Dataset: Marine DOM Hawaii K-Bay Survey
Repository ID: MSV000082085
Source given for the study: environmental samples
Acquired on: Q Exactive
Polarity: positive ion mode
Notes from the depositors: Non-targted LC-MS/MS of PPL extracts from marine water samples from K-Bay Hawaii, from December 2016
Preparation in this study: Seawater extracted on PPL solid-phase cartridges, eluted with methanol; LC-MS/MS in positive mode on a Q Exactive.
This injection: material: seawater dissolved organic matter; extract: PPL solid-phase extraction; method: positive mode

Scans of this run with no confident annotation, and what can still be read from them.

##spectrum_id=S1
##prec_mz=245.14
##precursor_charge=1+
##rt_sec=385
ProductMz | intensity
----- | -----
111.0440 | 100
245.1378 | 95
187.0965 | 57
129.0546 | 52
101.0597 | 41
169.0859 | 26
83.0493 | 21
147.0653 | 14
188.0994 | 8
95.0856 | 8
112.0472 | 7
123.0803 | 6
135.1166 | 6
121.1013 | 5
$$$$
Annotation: By mass alone: 135.1166 C10H15+, 121.1013 C9H13+, 95.0856 C7H11+.

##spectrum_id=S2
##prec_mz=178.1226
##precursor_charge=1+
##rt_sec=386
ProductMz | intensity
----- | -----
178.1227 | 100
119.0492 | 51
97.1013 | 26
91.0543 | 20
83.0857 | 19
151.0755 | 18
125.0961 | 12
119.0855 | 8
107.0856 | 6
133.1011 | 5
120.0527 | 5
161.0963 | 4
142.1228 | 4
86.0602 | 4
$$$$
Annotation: By mass alone: 133.1011 C10H13+, 119.0855 C9H11+, 107.0856 C8H11+, 97.1013 C7H13+, 91.0543 C7H7+, 86.0602 C4H8NO+, 83.0857 C6H11+. Commonly read as 91.0543 (benzyl or tropylium), though other structures fit.

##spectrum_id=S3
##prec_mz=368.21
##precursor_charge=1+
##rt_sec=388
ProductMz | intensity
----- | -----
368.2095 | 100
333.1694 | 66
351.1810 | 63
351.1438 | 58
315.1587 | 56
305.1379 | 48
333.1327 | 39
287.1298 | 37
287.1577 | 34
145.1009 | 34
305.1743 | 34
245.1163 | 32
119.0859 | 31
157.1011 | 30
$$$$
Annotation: Reads as calcium adduct ion (CaC18H34NO4+).

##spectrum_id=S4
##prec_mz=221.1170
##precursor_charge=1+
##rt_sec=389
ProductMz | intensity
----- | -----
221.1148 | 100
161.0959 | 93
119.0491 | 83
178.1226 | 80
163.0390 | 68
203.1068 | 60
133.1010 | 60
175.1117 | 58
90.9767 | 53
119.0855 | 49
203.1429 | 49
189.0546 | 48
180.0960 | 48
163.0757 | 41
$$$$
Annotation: By mass alone: 133.1010 C10H13+, 119.0855 C9H11+.

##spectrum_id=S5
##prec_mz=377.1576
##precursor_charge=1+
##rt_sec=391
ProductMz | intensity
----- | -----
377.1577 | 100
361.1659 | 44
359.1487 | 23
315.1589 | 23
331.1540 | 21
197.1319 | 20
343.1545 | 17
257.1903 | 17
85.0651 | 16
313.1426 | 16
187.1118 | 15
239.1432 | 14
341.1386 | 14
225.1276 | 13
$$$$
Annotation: Unknown.

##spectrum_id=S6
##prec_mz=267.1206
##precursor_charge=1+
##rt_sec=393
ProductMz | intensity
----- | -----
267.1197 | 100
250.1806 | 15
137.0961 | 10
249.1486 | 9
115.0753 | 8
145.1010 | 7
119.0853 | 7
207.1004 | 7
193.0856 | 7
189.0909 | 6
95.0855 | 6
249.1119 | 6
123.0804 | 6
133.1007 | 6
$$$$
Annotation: By mass alone: 145.1010 C11H13+, 119.0853 C9H11+, 95.0855 C7H11+.

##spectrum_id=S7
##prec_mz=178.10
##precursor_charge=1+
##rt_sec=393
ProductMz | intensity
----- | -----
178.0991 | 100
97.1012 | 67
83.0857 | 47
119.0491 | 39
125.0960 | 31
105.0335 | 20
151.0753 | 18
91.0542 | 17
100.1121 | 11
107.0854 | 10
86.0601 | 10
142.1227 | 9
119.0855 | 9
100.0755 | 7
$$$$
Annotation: By mass alone: 119.0855 C9H11+, 107.0854 C8H11+, 100.1121 C6H14N+, 97.1012 C7H13+, 86.0601 C4H8NO+, 83.0857 C6H11+.

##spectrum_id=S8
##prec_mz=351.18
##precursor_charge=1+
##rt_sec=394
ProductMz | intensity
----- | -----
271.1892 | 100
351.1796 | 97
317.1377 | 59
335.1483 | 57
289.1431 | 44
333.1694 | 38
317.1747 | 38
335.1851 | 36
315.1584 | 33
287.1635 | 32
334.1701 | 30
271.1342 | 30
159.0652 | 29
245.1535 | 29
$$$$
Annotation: Not annotated.
